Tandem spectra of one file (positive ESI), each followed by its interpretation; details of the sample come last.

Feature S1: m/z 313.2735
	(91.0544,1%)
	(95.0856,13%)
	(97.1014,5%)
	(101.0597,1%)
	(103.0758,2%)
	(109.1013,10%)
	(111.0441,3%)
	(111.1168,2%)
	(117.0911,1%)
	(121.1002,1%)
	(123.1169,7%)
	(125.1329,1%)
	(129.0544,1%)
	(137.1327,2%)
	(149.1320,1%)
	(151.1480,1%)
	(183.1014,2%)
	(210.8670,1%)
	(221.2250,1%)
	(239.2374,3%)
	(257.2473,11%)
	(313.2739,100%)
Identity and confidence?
Likely the lipid MG 16:0 (C19H38O4, [M+H-H2O]+). Elutes at 13.8 min.
Peaks: 313.2739 = precursor; 257.2473 = C16H33O2+ loss of C3H4O; 239.2374 = C16H31O+ loss of C3H6O2; 151.1480 = C11H19+ loss of C8H18O3; 149.1320 = C11H17+ loss of C8H20O3; 137.1327 = C10H17+ loss of C9H20O3; 129.0544 = C6H9O3+ loss of C13H28; 125.1329 = C9H17+ loss of C10H20O3; 123.1169 = C9H15+ loss of C10H22O3; 117.0911 = C6H13O2+ loss of C13H24O; 111.1168 = C8H15+; 111.0441 = C6H7O2+; 109.1013 = C8H13+; 103.0758 = C5H11O2+; 101.0597 = C5H9O2+; 97.1014 = C7H13+; 95.0856 = C7H11+; 91.0544 = C7H7+

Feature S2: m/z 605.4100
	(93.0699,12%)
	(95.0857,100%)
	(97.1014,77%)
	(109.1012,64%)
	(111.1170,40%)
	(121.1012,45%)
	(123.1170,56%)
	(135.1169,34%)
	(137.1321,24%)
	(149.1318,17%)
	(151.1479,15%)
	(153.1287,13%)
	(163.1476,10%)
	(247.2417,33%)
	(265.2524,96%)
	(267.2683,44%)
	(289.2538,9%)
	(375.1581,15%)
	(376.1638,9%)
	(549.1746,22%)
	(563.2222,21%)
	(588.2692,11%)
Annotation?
Small ions: 163.1476 C12H19+, 151.1479 C11H19+, 149.1318 C11H17+, 137.1321 C10H17+, 135.1169 C10H15+, 123.1170 C9H15+, 121.1012 C9H13+, 111.1170 C8H15+, 109.1012 C8H13+, 97.1014 C7H13+, 95.0857 C7H11+, 93.0699 C7H9+. Formula: undetermined. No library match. Elutes at 14.1 min.

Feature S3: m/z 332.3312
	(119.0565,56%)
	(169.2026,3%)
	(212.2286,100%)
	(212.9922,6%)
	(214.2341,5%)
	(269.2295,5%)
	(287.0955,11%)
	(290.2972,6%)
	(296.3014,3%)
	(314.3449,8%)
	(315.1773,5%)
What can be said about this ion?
The ion is C23H42N+. A better scan would help confirm this. Much of the strong signal is not assigned to this ion. Elutes at 14.7 min.

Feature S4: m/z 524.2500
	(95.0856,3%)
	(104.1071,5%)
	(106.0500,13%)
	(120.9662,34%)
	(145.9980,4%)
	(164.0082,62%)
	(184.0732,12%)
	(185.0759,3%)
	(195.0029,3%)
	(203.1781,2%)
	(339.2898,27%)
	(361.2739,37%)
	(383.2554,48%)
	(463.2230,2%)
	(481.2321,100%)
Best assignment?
Small ions: 106.0500 C3H8NO3+, 104.1071 C5H14NO+. Formula: undetermined. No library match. Elutes at 14.7 min.

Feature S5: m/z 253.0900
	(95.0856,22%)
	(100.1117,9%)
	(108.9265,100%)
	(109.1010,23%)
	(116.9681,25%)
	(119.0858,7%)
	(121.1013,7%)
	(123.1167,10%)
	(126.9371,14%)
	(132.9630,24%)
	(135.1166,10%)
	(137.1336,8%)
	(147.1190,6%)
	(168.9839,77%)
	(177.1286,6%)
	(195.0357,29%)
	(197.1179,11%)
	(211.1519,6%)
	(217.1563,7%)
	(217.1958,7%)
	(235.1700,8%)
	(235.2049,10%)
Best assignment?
Small ions: 135.1166 C10H15+, 123.1167 C9H15+, 121.1013 C9H13+, 119.0858 C9H11+, 109.1010 C8H13+, 95.0856 C7H11+. Formula: undetermined. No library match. Elutes at 15.1 min.

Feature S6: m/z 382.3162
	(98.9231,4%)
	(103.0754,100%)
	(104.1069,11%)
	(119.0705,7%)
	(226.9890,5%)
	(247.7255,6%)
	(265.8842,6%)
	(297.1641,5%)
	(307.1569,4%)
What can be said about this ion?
Small ions: 119.0705 C5H11O3+, 104.1069 C5H14NO+, 103.0754 C5H11O2+. Formula: undetermined. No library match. Elutes at 15.2 min.

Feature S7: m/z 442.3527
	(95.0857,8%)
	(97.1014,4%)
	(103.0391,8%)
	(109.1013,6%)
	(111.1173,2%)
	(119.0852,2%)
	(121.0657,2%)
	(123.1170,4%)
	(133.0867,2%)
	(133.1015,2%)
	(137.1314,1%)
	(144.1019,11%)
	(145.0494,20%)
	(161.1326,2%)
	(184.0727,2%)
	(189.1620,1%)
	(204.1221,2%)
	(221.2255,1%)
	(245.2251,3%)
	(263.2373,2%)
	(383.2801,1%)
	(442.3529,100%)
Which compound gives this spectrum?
Ion formula probably C25H48NO5+. Elutes at 15.6 min.
Peaks: 442.3529 = precursor; 383.2801 = C22H39O5+ loss of C3H9N; 263.2373 = C18H31O+ loss of C7H17NO4; 221.2255 = C16H29+; 204.1221 = C9H18NO4+; 161.1326 = C12H17+; 145.0494 = C6H9O4+; 144.1019 = C7H14NO2+; 133.1015 = C10H13+; 123.1170 = C9H15+; 121.0657 = C8H9O+; 119.0852 = C9H11+; 111.1173 = C8H15+; 109.1013 = C8H13+; 103.0391 = C4H7O3+; 97.1014 = C7H13+; 95.0857 = C7H11+

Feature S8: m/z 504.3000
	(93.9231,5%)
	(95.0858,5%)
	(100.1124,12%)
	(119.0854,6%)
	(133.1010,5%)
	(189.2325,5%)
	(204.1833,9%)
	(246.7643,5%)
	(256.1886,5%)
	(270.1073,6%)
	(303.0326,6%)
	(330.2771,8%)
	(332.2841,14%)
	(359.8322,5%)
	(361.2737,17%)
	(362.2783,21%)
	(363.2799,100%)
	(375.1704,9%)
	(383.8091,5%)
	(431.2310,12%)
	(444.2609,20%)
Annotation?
Losses from the precursor: C2H8NO4P to 363.2799. Small ions: 133.1010 C10H13+, 119.0854 C9H11+, 100.1124 C6H14N+, 95.0858 C7H11+. Formula: undetermined. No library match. Elutes at 15.8 min.

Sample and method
Organism or sample type: Mus musculus
MS platform: LTQ Orbitrap Velos
Preparation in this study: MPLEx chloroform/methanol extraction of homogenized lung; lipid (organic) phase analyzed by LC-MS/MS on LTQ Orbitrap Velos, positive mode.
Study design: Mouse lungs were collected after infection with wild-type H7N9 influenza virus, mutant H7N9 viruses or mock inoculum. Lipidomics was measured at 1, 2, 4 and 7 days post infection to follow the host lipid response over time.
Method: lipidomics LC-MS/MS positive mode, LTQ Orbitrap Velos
Time: 7 days
Material: lung
Data set: Mouse lung lipidome response to a wild type infectious clone of H7N9 Influenza virus and mutants
Tags: omics, lipidomics, H7N9
MassIVE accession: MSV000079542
